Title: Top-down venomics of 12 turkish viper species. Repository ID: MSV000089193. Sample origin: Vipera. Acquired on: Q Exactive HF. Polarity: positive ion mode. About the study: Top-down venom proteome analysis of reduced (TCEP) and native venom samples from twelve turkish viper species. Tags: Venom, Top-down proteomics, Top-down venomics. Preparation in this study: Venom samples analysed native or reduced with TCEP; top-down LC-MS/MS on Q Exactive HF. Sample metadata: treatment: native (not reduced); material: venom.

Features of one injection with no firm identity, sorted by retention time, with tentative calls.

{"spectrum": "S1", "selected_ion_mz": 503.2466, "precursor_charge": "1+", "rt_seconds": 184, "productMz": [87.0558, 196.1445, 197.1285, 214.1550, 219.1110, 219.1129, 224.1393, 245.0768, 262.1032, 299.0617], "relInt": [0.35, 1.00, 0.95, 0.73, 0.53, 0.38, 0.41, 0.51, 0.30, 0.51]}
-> Fragments with one fitting formula: 87.0558 C3H7N2O+. No confident formula. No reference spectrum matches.

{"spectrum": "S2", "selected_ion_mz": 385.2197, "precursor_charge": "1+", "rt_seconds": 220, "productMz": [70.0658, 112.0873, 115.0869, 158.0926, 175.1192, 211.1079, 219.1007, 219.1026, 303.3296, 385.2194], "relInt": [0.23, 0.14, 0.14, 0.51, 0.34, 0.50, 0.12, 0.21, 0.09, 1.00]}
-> Fragments with one fitting formula: 158.0926 C6H12N3O2+, 115.0869 C5H11N2O+, 112.0873 C5H10N3+. Ranked ion formulas (unconfirmed): C16H29N6O5+ (score 0.41, explains 69%). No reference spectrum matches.

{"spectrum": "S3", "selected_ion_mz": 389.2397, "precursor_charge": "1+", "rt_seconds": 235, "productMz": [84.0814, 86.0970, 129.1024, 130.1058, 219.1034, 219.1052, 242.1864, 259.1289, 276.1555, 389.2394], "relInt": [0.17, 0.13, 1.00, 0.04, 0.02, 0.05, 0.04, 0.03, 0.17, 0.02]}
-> Ion C17H33N4O6+, likely [M+H]+ of C17H32N4O6; structure open. Class: Polypeptides. A better scan would help confirm this. Estimated probability 0.91.
Peaks:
389.2394: C17H33N4O6+ (precursor)
276.1555: C11H22N3O5+
129.1024: C6H13N2O+
86.0970: C5H12N+
84.0814: C5H10N+

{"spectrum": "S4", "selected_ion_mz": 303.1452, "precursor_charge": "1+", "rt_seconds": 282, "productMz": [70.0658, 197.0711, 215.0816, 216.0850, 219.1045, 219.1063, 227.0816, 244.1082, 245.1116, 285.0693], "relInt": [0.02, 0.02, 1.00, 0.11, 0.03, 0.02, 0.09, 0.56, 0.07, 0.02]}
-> Ranked ion formulas (unconfirmed): C15H19N4O3+ (score 0.86, explains 66%). The first would be C15H18N4O3 as [M+H]+. If C15H19N4O3+: fragments: 244.1082 C13H14N3O2+, 227.0816 C13H11N2O2+, 215.0816 C12H11N2O2+. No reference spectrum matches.

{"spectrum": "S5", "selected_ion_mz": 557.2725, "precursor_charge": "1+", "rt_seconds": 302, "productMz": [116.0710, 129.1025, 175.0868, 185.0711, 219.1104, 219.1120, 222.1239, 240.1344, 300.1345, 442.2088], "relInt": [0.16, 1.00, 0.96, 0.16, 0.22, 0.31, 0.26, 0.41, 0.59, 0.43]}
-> Fragments with one fitting formula: 129.1025 C6H13N2O+, 116.0710 C5H10NO2+. No confident formula. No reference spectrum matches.

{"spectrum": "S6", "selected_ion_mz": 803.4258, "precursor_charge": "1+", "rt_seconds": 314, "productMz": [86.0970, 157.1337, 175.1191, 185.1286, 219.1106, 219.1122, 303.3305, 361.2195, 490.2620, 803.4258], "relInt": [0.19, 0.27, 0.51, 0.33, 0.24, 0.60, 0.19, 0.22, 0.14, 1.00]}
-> Fragments with one fitting formula: 157.1337 C8H17N2O+, 86.0970 C5H12N+. Commonly read as 86.0970 (leucine or isoleucine immonium), though other structures fit. No confident formula. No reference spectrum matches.

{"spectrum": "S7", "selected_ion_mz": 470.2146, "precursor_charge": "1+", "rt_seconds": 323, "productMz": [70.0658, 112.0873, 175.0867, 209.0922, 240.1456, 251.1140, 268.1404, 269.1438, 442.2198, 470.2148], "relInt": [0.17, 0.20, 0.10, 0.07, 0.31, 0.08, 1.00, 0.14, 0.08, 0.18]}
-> Fragments with one fitting formula: 112.0873 C5H10N3+. Ranked ion formulas (unconfirmed): C22H28N7O5+ (score 0.09, explains 88%). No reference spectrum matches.

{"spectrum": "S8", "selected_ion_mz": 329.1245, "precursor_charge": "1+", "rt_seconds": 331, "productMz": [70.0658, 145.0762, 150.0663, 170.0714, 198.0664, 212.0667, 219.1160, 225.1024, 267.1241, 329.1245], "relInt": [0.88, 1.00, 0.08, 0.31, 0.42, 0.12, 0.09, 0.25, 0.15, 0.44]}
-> Ion C16H17N4O4+, likely [M+H]+ of C16H16N4O4; structure open. Estimated probability 0.73.
Peaks:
329.1245: C16H17N4O4+ (precursor)
267.1241: C15H15N4O+ (loss of CH2O3)
225.1024: C14H13N2O+
212.0667: C8H10N3O4+
198.0664: C11H8N3O+
170.0714: C10H8N3+
150.0663: C7H8N3O+
145.0762: C9H9N2+
70.0658: C4H8N+

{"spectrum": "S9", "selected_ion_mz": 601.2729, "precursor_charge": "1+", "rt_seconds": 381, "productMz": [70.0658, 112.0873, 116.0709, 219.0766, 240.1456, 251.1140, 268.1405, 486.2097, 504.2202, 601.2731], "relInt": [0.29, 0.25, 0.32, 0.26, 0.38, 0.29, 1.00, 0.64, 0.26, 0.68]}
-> Fragments with one fitting formula: 116.0709 C5H10NO2+, 112.0873 C5H10N3+. No confident formula. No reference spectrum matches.

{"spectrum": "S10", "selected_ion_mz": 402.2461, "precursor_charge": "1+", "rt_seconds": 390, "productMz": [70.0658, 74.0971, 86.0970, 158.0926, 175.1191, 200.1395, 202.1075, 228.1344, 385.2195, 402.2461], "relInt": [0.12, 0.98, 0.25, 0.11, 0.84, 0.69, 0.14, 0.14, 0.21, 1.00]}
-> [M+H]+ of C16H31N7O5; a weak lead is Ile-Asn-Arg, CCC(C)C(N)C(=O)NC(CC(N)=O)C(=O)NC(CCCN=C(N)N)C(=O)O or something close to it. Class: Polypeptides. Estimated probability 0.50.
Peaks:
402.2461: C16H32N7O5+ (precursor)
385.2195: C16H29N6O5+ (loss of NH3)
228.1344: C10H18N3O3+
202.1075: C9H16NO4+
200.1395: C9H18N3O2+
175.1191: C6H15N4O2+
158.0926: C6H12N3O2+
86.0970: C5H12N+
74.0971: C4H12N+
70.0658: C4H8N+

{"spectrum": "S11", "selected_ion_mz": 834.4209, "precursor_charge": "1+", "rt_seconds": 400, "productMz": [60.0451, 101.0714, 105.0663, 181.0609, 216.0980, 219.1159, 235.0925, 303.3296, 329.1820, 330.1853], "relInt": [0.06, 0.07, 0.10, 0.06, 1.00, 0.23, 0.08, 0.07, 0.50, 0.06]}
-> Fragments with one fitting formula: 105.0663 C3H9N2O2+, 101.0714 C4H9N2O+. No confident formula. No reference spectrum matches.

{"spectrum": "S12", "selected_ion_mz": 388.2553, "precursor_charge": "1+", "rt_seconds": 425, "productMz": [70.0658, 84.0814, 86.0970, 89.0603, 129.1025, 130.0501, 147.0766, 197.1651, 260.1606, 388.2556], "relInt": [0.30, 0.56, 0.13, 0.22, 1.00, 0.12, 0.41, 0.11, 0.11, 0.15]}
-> Ion C17H34N5O5+, likely [M+H]+ of C17H33N5O5; structure open. Class: Polypeptides. Estimated probability 0.96.
Peaks:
388.2556: C17H34N5O5+ (precursor)
260.1606: C11H22N3O4+
197.1651: C11H21N2O+
147.0766: C5H11N2O3+
130.0501: C5H8NO3+
129.1025: C6H13N2O+
86.0970: C5H12N+
84.0814: C5H10N+
70.0658: C4H8N+
Possible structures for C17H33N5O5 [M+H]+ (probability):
14% Lys-Leu-Gln, CC(C)CC(NC(=O)C(N)CCCCN)C(=O)NC(CCC(N)=O)C(=O)O
4% Lys-Ile-Gln, CCC(C)C(NC(=O)C(N)CCCCN)C(=O)NC(CCC(N)=O)C(=O)O
82% something else

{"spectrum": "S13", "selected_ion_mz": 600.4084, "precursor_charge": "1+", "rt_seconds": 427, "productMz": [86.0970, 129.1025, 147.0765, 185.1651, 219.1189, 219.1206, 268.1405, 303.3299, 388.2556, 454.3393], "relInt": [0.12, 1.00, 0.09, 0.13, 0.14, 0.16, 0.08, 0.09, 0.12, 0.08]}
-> Ion formula probably C28H54N7O7+. Estimated probability 0.61.
Peaks:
454.3393: C23H44N5O4+
388.2556: C17H34N5O5+
268.1405: C11H18N5O3+
219.1206: C6H15N6O3+
185.1651: C10H21N2O+
147.0765: C5H11N2O3+
129.1025: C6H13N2O+
86.0970: C5H12N+
Possible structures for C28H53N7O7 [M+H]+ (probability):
20% CCC(C)C(NC(=O)C(CCCCN)NC(=O)C(N)CC(C)C)C(=O)NC(C(=O)NC(CCC(N)=O)C(=O)O)C(C)C
4% CCC(C)C(NC(=O)C(NC(=O)C(CC(C)C)NC(=O)C(CC(N)=O)NC(=O)C(N)CCCCN)C(C)CC)C(=O)O
76% something else

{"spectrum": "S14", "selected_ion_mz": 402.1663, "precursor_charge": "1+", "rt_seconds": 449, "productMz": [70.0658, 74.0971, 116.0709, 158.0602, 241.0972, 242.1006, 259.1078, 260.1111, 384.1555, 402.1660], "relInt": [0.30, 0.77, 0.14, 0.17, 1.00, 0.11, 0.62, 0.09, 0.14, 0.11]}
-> Precursor loses H2O to 384.1555. Fragments with one fitting formula: 116.0709 C5H10NO2+. No confident formula. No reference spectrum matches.

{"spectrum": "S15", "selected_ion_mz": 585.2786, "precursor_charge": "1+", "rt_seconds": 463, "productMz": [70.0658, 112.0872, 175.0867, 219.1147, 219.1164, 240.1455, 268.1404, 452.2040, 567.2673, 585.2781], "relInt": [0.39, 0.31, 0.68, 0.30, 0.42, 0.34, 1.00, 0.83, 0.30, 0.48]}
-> Fragments with one fitting formula: 112.0872 C5H10N3+. No confident formula. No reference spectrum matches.

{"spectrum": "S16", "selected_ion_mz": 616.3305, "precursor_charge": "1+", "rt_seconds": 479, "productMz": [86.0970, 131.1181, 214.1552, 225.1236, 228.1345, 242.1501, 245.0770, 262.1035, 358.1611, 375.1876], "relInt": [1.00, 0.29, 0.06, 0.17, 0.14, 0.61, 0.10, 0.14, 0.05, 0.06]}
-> Ion formula probably C26H46N7O10+. Estimated probability 0.68.
Peaks:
375.1876: C15H27N4O7+
358.1611: C15H24N3O7+
262.1035: C9H16N3O6+
245.0770: C9H13N2O6+
242.1501: C11H20N3O3+
228.1345: C10H18N3O3+
225.1236: C11H17N2O3+
214.1552: C10H20N3O2+
131.1181: C6H15N2O+
86.0970: C5H12N+

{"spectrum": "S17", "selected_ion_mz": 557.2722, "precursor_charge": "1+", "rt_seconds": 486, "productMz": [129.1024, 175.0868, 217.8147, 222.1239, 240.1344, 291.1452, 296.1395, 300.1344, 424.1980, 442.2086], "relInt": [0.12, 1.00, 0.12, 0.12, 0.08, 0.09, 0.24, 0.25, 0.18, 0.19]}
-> Fragments with one fitting formula: 129.1024 C6H13N2O+. Ranked ion formulas (unconfirmed): C27H37N6O7+ (score 0.09, explains 74%). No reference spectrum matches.

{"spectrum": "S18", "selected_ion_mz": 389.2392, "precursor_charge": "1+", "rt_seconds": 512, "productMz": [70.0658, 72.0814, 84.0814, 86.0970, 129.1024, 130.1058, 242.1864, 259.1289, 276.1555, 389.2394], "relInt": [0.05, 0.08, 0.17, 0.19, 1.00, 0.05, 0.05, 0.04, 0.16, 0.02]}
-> Ion C17H33N4O6+, likely [M+H]+ of C17H32N4O6; structure open. Estimated probability 0.91.
Peaks:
389.2394: C17H33N4O6+ (precursor)
276.1555: C11H22N3O5+
242.1864: C12H24N3O2+
129.1024: C6H13N2O+
86.0970: C5H12N+
84.0814: C5H10N+
72.0814: C4H10N+
70.0658: C4H8N+
Possible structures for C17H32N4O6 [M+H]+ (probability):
8% Lys-Glu-Ile, CCC(C)C(NC(=O)C(CCC(=O)O)NC(=O)C(N)CCCCN)C(=O)O
8% Lys-Glu-Leu, CC(C)CC(NC(=O)C(CCC(=O)O)NC(=O)C(N)CCCCN)C(=O)O
84% something else

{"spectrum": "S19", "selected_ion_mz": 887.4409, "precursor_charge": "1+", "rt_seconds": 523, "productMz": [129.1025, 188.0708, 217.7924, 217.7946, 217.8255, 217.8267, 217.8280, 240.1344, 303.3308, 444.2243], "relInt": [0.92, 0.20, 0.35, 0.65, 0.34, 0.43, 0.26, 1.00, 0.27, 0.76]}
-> Composition C44H59N10O10+; not identified further. A better scan would help confirm this. Estimated probability 0.96.
Peaks:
240.1344: C11H18N3O3+
188.0708: C11H10NO2+
129.1025: C6H13N2O+

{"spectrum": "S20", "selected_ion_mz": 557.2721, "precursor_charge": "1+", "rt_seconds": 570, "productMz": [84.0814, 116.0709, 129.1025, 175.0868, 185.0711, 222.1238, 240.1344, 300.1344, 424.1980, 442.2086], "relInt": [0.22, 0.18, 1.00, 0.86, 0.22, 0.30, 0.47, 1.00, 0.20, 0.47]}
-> Fragments with one fitting formula: 129.1025 C6H13N2O+, 116.0709 C5H10NO2+, 84.0814 C5H10N+. Commonly read as 84.0814 (lysine or pipecolate immonium), though other structures fit. Ranked ion formulas (unconfirmed): C27H37N6O7+ (score 0.42, explains 94%). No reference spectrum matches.

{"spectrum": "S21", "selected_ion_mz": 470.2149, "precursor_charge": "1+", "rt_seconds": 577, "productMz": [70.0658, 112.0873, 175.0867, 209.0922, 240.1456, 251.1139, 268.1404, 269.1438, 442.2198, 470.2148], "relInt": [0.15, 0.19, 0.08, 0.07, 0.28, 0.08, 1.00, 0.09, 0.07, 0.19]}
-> Fragments with one fitting formula: 112.0873 C5H10N3+. No confident formula. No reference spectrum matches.

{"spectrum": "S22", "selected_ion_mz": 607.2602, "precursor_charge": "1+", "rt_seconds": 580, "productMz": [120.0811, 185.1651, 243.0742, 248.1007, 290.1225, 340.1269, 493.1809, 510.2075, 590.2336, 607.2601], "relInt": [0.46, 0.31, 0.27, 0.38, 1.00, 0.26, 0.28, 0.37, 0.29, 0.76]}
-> Ion C27H36N8NaO7+, likely [M+Na]+ of C27H36N8O7; structure open. Class: Polypeptides. This ion alone may not settle the call. Estimated probability 0.90.
Peaks:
607.2601: C27H36N8NaO7+ (precursor)
590.2336: C27H33N7NaO7+ (loss of NH3)
510.2075: C22H29N7NaO6+ (loss of C5H7NO)
493.1809: C22H26N6NaO6+
340.1269: C16H19N3NaO4+
290.1225: C11H17N5NaO3+
248.1007: C10H15N3NaO3+
185.1651: C10H21N2O+
120.0811: C8H10N+

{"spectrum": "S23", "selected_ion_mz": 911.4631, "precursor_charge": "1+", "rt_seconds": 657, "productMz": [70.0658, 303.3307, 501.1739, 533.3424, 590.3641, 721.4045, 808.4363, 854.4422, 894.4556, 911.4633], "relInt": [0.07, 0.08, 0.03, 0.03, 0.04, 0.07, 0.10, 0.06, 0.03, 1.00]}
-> Ion C38H68N10NaO12S+, likely [M+Na]+ of C38H68N10O12S; structure open. This ion alone may not settle the call. Estimated probability 0.76.
Peaks:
911.4633: C38H68N10NaO12S+ (precursor)
854.4422: C36H65N9NaO11S+ (loss of C2H3NO)
70.0658: C4H8N+

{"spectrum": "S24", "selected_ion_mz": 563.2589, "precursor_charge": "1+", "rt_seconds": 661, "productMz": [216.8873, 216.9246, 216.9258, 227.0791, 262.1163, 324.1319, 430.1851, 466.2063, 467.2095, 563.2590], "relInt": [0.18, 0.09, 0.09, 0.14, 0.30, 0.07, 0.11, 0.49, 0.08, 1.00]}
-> Ion formula probably C27H36N6NaO6+. Estimated probability 0.61.
Peaks:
563.2590: C27H36N6NaO6+ (precursor)
466.2063: C22H29N5NaO5+ (loss of C5H7NO)
430.1851: C22H25N5NaO3+
324.1319: C16H19N3NaO3+
262.1163: C11H17N3NaO3+
227.0791: C11H12N2NaO2+

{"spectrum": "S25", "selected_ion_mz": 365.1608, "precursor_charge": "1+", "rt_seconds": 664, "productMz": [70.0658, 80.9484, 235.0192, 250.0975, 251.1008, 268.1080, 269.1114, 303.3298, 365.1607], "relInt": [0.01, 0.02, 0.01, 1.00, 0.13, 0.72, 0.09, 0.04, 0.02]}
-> Ranked ion formulas (unconfirmed): C20H21N4O3+ (score 0.46, explains 60%). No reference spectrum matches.

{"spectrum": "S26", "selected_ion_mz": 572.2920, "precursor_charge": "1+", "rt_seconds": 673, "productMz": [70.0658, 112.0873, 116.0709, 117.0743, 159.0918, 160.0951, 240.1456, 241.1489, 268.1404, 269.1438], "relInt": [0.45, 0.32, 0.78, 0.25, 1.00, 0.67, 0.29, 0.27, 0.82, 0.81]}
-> Fragments with one fitting formula: 159.0918 C10H11N2+, 116.0709 C5H10NO2+, 112.0873 C5H10N3+. Commonly read as 159.0918 (tryptophan immonium), though other structures fit. No confident formula. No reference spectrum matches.

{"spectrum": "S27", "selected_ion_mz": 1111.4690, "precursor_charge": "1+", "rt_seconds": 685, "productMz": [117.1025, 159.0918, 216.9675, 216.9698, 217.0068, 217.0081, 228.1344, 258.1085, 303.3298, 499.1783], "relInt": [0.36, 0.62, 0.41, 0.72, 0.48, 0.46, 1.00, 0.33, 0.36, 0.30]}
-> Fragments with one fitting formula: 159.0918 C10H11N2+, 117.1025 C5H13N2O+. Commonly read as 159.0918 (tryptophan immonium), though other structures fit. No confident formula. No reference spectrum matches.

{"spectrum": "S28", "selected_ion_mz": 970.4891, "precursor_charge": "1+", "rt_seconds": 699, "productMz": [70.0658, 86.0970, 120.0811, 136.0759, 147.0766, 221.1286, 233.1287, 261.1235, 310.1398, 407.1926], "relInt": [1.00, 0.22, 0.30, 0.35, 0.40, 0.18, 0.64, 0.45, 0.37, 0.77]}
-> Fragments with one fitting formula: 147.0766 C5H11N2O3+, 136.0759 C8H10NO+, 120.0811 C8H10N+, 86.0970 C5H12N+. Commonly read as 136.0759 (tyrosine immonium), 120.0811 (phenylalanine immonium), 86.0970 (leucine or isoleucine immonium), though other structures fit. No confident formula. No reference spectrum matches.

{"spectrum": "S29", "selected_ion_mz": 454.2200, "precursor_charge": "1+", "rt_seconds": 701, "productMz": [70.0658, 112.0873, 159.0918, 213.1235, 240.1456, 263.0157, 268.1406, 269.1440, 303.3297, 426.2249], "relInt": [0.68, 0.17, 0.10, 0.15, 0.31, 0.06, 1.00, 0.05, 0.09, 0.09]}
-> Fragments with one fitting formula: 159.0918 C10H11N2+, 112.0873 C5H10N3+. No confident formula. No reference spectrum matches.

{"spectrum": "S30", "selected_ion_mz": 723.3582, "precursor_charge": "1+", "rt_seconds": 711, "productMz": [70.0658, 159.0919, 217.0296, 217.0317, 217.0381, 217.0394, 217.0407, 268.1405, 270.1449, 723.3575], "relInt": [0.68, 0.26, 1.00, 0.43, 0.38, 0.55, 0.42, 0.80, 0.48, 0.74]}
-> Ion C34H47N10O8+, likely [M+H]+ of C34H46N10O8; structure open. A better scan would help confirm this. Estimated probability 0.78.
Peaks:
723.3575: C34H47N10O8+ (precursor)
270.1449: C12H20N3O4+
268.1405: C11H18N5O3+
159.0919: C10H11N2+
70.0658: C4H8N+
Possible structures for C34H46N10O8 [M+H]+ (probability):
15% N=C(N)NCCCC(NC(=O)C1CCC(=O)N1)C(=O)NC(Cc1c[nH]c2ccccc12)C(=O)N1CCCC1C(=O)NCC(=O)N1CCCC1C(=O)O (in silico)
85% something else

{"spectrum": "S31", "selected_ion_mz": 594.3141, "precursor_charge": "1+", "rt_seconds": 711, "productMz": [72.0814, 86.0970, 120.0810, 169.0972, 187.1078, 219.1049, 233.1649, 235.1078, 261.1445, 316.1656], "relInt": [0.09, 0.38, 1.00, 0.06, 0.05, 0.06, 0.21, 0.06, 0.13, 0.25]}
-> Ion formula probably C28H44N5O9+. Estimated probability 0.65.
Peaks:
316.1656: C17H22N3O3+
261.1445: C11H21N2O5+
235.1078: C12H15N2O3+
233.1649: C14H21N2O+
187.1078: C8H15N2O3+
169.0972: C8H13N2O2+
120.0810: C8H10N+
86.0970: C5H12N+
72.0814: C4H10N+
Possible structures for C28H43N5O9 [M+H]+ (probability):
5% CC(C)CC(N)C(=O)NC(Cc1ccccc1)C(=O)NC(CO)C(=O)NC(C(=O)NC(CCC(=O)O)C(=O)O)C(C)C (in silico)
5% CC(C)CC(NC(=O)C(NC(=O)C(N)CCC(=O)O)C(C)C)C(=O)NC(Cc1ccccc1)C(=O)NC(CO)C(=O)O
3% CCC(C)C(NC(=O)C(N)Cc1ccccc1)C(=O)NC(CO)C(=O)NC(C(=O)NC(CCC(=O)O)C(=O)O)C(C)C (in silico)
87% something else

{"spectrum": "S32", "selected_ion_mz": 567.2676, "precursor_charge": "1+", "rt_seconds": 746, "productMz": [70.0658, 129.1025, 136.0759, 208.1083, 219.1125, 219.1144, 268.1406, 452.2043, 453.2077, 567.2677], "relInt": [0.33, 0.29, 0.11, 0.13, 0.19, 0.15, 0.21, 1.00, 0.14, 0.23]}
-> Fragments with one fitting formula: 136.0759 C8H10NO+, 129.1025 C6H13N2O+. No confident formula. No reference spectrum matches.

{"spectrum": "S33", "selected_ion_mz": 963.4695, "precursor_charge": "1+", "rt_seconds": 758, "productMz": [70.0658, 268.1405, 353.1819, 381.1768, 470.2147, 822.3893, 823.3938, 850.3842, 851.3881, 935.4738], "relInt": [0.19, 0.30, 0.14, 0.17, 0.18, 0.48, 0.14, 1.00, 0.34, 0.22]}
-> Precursor loses CO to 935.4738. No confident formula. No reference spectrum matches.

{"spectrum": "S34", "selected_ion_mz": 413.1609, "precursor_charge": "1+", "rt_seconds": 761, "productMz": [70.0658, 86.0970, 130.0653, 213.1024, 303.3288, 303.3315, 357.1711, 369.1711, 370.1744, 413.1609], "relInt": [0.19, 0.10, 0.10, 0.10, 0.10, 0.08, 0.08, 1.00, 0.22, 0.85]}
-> Ion formula probably C24H21N4O3+. Estimated probability 0.63.
Peaks:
413.1609: C24H21N4O3+ (precursor)
369.1711: C23H21N4O+ (loss of CO2)
357.1711: C22H21N4O+ (loss of C2O2)
213.1024: C13H13N2O+
130.0653: C9H8N+
70.0658: C4H8N+
